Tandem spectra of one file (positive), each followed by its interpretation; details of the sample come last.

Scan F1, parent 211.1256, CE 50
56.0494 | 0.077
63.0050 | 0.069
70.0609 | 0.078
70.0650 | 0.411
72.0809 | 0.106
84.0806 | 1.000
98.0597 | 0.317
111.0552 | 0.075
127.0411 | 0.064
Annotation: By mass alone: 84.0806 C5H10N+, 72.0809 C4H10N+, 70.0650 C4H8N+, 56.0494 C3H6N+. Often a marker: 84.0806 (lysine or pipecolate immonium), 70.0650 (proline immonium); isomers are possible. No confident formula. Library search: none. The spectrum may be mixed. Observed at 17.5 min.

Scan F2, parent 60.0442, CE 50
42.0338 | 0.103 [C2H4N+]
43.0178 | 0.346 [C2H3O+]
50.0619 | 0.025
60.0443 | 1.000 [C2H6NO+ precursor]
Annotation: C2H6NO+; most likely C2H5NO as [M+H]+. No structure assigned. (p = 0.99). Observed at 17.5 min.
Structure candidates for C2H5NO [M+H]+, most likely first: 0.45 Acetamide, CC(N)=O; 0.55 none of these

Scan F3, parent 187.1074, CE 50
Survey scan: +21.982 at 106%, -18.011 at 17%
63.9314 | 0.141
65.3022 | 0.151
70.0651 | 1.000 [C4H8N+]
80.6629 | 0.153
114.5464 | 0.142
Annotation: C8H15N2O3+; most likely C8H14N2O3 as [M+H]+. No structure assigned. (p = 0.77). Observed at 17.5 min.
Structure candidates for C8H14N2O3 [M+H]+, most likely first: 0.05 Alanyl-proline, CC(N)C(=O)N1CCCC1C(=O)O; 0.05 Methyl prolylglycinate, COC(=O)CNC(=O)C1CCCN1; 0.90 none of these

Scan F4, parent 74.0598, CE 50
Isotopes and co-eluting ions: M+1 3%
46.0651 | 0.100 [C2H8N+]
49.3997 | 0.045
54.6937 | 0.048
56.0494 | 0.921 [C3H6N+]
57.0333 | 0.357 [C3H5O+]
74.0599 | 1.000 [C3H8NO+ precursor]
Annotation: C3H8NO+; most likely C3H7NO as [M+H]+. No structure assigned. (p = 0.89). Observed at 17.5 min.
Structure candidates for C3H7NO [M+H]+, most likely first: 0.39 Aminoacetone, CC(=O)CN; 0.09 Propanamide, CCC(N)=O; 0.03 2-aminoprop-2-en-1-ol, C=C(N)CO; 0.49 none of these

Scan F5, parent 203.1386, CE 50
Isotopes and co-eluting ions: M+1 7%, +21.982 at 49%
84.0809 | 0.604 [C5H10N+]
86.0962 | 1.000 [C5H12N+]
110.1475 | 0.365
112.1123 | 0.356 [C7H14N+]
149.0179 | 0.344
Annotation: Best ion formula, uncertain: C9H19N2O3+. (p = 0.89). Observed at 17.5 min.
Structure candidates for C9H18N2O3 [M+H]+, most likely first: 0.10 Leu-ala, CC(C)CC(N)C(=O)NC(C)C(=O)O; 0.90 none of these

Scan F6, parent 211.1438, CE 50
56.0497 | 0.100 [C3H6N+]
70.0651 | 0.419 [C4H8N+]
72.0450 | 0.076 [C3H6NO+]
84.0447 | 0.089 [C4H6NO+]
84.0807 | 1.000 [C5H10N+]
86.0963 | 0.074 [C5H12N+]
98.0601 | 0.345 [C5H8NO+]
113.9387 | 0.071
136.0761 | 0.078 [C8H10NO+]
183.1142 | 0.067
211.1448 | 0.119 [C11H19N2O2+ precursor]
Annotation: C11H19N2O2+; most likely C11H18N2O2 as [M+H]+. No structure assigned. (p = 0.83) The spectrum may be mixed. Observed at 17.5 min.
Structure candidates for C11H18N2O2 [M+H]+, most likely first: 0.25 Cyclo(proline-leucine), CC(C)CC1NC(=O)C2CCCN2C1=O; 0.07 CC(C)C1C(=O)N2CCCC2C(=O)N1C; 0.68 none of these

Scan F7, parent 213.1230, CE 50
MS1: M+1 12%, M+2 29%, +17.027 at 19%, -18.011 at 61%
48.0652 | 0.905
70.0649 | 0.798 [C4H8N+]
72.0807 | 0.934 [C4H10N+]
84.0447 | 1.000 [C4H6NO+]
139.1226 | 0.830 [C8H15N2+]
213.1222 | 0.881 [C10H17N2O3+ precursor]
Annotation: Best ion formula, uncertain: C10H17N2O3+. (p = 0.74). Observed at 17.5 min.
Structure candidates for C10H16N2O3 [M+H]+, most likely first: 0.10 Pro-Pro, O=C(O)C1CCCN1C(=O)C1CCCN1; 0.90 none of these

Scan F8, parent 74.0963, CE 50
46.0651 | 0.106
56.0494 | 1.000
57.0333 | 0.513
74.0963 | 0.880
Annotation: Best ion formula, uncertain: C4H12N+. The spectrum may be mixed. Observed at 17.5 min.

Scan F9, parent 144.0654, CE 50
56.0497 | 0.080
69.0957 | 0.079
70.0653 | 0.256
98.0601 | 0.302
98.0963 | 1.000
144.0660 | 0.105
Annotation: C6H10NO3+; most likely C6H9NO3 as [M+H]+. No structure assigned. Some main peaks are unassigned, so the spectrum may be mixed. The spectrum may be mixed. Observed at 17.5 min.

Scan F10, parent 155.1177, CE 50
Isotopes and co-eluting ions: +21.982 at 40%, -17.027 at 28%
44.0493 | 0.305 [C2H6N+]
84.0807 | 0.299 [C5H10N+]
85.0056 | 0.270
86.0964 | 1.000 [C5H12N+]
110.0712 | 0.423
Annotation: C8H15N2O+; most likely C8H14N2O as [M+H]+. No structure assigned. (p = 0.79). Observed at 17.5 min.

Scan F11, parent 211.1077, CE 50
70.0651 | 0.387 [C4H8N+]
72.0810 | 0.085 [C4H10N+]
84.0806 | 1.000 [C5H10N+]
86.0965 | 0.084 [C5H12N+]
98.0601 | 0.364 [C5H8NO+]
129.1015 | 0.066 [C6H13N2O+]
136.0750 | 0.066 [C8H10NO+]
Annotation: C10H15N2O3+; most likely C10H14N2O3 as [M+H]+. No structure assigned. (p = 0.70) The spectrum may be mixed. Observed at 17.5 min.

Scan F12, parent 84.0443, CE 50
45.0525 | 0.133
56.0494 | 1.000 [C3H6N+]
84.0442 | 0.602 [C4H6NO+ precursor]
Annotation: Composition C4H6NO+; not identified further. A better scan would help confirm this. (p = 0.97) The spectrum may be mixed. Observed at 17.5 min.

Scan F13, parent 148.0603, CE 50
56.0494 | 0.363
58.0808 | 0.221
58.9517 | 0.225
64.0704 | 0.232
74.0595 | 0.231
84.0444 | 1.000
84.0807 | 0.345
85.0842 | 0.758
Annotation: Likely glutamic acid, NC(CCC(=O)O)C(=O)O (C5H9NO4, [M+H]+). The spectrum may be mixed. Observed at 17.5 min.

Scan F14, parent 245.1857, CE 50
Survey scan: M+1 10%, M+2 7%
69.0699 | 0.094 [C5H9+]
70.0650 | 0.226 [C4H8N+]
85.9549 | 0.036
86.0963 | 1.000 [C5H12N+]
98.0599 | 0.046 [C5H8NO+]
120.0810 | 0.069 [C8H10N+]
138.0898 | 0.038
Annotation: Tentatively H-Leu-Ile-OH, CCC(C)C(NC(=O)C(N)CC(C)C)C(=O)O or a related isomer (C12H24N2O3, [M+H]+). Likely class: Carboxylic acids and derivatives. (p = 0.57). Observed at 17.5 min.

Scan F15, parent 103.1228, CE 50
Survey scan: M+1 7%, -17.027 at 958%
77.0383 | 0.086
86.0963 | 1.000 [C5H12N+]
97.9912 | 0.079
Annotation: C5H15N2+; most likely C5H14N2 as [M+H]+. No structure assigned. Likely class: Organonitrogen compounds. (p = 0.85). Observed at 17.5 min.
Structure candidates for C5H14N2 [M+H]+, most likely first: 0.34 Cadaverine, NCCCCCN; 0.06 Dimethylaminopropylamine, CN(C)CCCN; 0.05 N'-methyl-N'-propan-2-ylmethanediamine, CC(C)N(C)CN; 0.55 none of these

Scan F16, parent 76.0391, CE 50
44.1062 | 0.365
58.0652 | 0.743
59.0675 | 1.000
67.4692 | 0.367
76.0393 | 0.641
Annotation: Best ion formula, uncertain: C2H6NO2+. Some main peaks are unassigned, so the spectrum may be mixed. Observed at 17.5 min.

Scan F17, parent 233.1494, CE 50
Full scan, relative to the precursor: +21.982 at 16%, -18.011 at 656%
56.0495 | 0.296 [C3H6N+]
74.0601 | 0.818 [C3H8NO+]
82.3650 | 0.222
86.0965 | 0.623 [C5H12N+]
228.4245 | 1.000
Annotation: C10H21N2O4+; most likely C10H20N2O4 as [M+H]+. No structure assigned. Likely class: Carboxylic acids and derivatives. (p = 0.99). Observed at 17.5 min.
Structure candidates for C10H20N2O4 [M+H]+, most likely first: 0.11 Threonylleucine, CC(C)CC(NC(=O)C(N)C(C)O)C(=O)O; 0.05 Thr-Ile, CCC(C)C(NC(=O)C(N)C(C)O)C(=O)O; 0.84 none of these

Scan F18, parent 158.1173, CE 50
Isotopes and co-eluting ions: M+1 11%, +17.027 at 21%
56.0495 | 0.263 [C3H6N+]
70.0651 | 0.160 [C4H8N+]
112.1123 | 1.000 [C7H14N+]
158.1170 | 0.319 [C8H16NO2+ precursor]
Annotation: C8H16NO2+; most likely C8H15NO2 as [M+H]+. No structure assigned. Likely class: Carboxylic acids and derivatives. (p = 0.78). Observed at 17.5 min.

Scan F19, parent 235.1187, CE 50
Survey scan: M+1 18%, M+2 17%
58.8979 | 0.121
70.0652 | 0.328 [C4H8N+ pyrrolinium (proline/pyrrolidine immonium)]
82.0533 | 0.163
92.0182 | 0.140
94.9485 | 0.143
110.0715 | 1.000 [C5H8N3+ histidine immonium]
235.1201 | 0.711 [C11H15N4O2+ precursor]
Annotation: Likely Cyclo(his-pro), O=C1C(Cc2cnc[nH]2)N=C(O)C2CCCN12 (C11H14N4O2, [M+H]+). Likely class: Carboxylic acids and derivatives. (p = 0.82). Observed at 17.5 min.
Structure candidates for C11H14N4O2 [M+H]+, most likely first: 0.82 Cyclo(his-pro), O=C1C(Cc2cnc[nH]2)N=C(O)C2CCCN12; 0.18 none of these

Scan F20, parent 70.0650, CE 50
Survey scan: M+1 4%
41.0385 | 0.005 [C3H5+]
43.0542 | 0.009 [C3H7+]
68.0495 | 0.008
70.0651 | 1.000 [C4H8N+ precursor]
Annotation: Composition C4H8N+; not identified further. (p = 0.99). Observed at 17.5 min.

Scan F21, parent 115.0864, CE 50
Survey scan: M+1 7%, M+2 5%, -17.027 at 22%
53.6814 | 0.028
70.0650 | 1.000 [C4H8N+]
71.5961 | 0.028
84.5472 | 0.026
89.7737 | 0.027
97.0764 | 0.038
115.0869 | 0.094 [C5H11N2O+ precursor]
Annotation: Composition C5H11N2O+; not identified further. Likely class: Carboxylic acids and derivatives. (p = 1.00). Observed at 17.5 min.
Structure candidates, most likely first: 0.14 3-aminopiperidin-2-one, NC1CCCNC1=O as [M+H]+; 0.14 Ornithine, NCCCC(N)C(=O)O as [M+H-H2O]+; 0.07 prolinamide, NC(=O)C1CCCN1 as [M+H]+; 0.65 none of these

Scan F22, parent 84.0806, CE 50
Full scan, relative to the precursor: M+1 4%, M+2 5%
42.3358 | 0.025
56.0494 | 0.207 [C3H6N+]
84.0807 | 1.000 [C5H10N+ precursor]
Annotation: Composition C5H10N+; not identified further. A better scan would help confirm this. (p = 0.98). Observed at 17.5 min.
Structure candidates, most likely first: 0.08 Pentanenitrile, CCCCC#N as [M+H]+; 0.03 Prolinol, OCC1CCCN1 as [M+H-H2O]+; 0.89 none of these

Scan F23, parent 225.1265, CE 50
58.0652 | 1.000 [C3H8N+]
84.0443 | 0.546 [C4H6NO+]
86.0966 | 0.488 [C5H12N+]
111.0552 | 0.312 [C5H7N2O+]
168.0693 | 0.484 [C5H14NO3S+]
Annotation: Composition C8H21N2O3S+; not identified further. Likely class: Organic sulfonic acids and derivatives. A better scan would help confirm this. (p = 0.98) The spectrum may be mixed. Observed at 17.6 min.
Structure candidates for C8H21N2O3S [M]+, most likely first: 0.30 3-aminopropyl-dimethyl-(3-sulfopropyl)azanium, C[N+](C)(CCCN)CCCS(=O)(=O)O; 0.70 none of these

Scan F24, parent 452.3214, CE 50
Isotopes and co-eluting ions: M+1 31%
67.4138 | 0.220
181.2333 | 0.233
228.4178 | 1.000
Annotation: Best ion formula, uncertain: C22H46NO8+. A better scan would help confirm this. Some main peaks are unassigned, so the spectrum may be mixed. Observed at 17.6 min.

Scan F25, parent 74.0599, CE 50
43.5833 | 0.051
46.0652 | 0.129 [C2H8N+]
46.4335 | 0.045
46.6893 | 0.042
52.8602 | 0.046
56.0494 | 0.918 [C3H6N+]
57.0334 | 0.409 [C3H5O+]
57.0700 | 0.057
74.0600 | 1.000 [C3H8NO+ precursor]
Annotation: C3H8NO+; most likely C3H7NO as [M+H]+. No structure assigned. (p = 0.89). Observed at 17.6 min.
Structure candidates for C3H7NO [M+H]+, most likely first: 0.39 Aminoacetone, CC(=O)CN; 0.09 Propanamide, CCC(N)=O; 0.03 2-aminoprop-2-en-1-ol, C=C(N)CO; 0.49 none of these

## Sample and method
Source: Escherichia coli
MS platform: Thermo Orbitrap Exploris 240
Treatment: untreated growth control
Time: 2 h
Strain: clinical isolate
Material: culture supernatant
Title: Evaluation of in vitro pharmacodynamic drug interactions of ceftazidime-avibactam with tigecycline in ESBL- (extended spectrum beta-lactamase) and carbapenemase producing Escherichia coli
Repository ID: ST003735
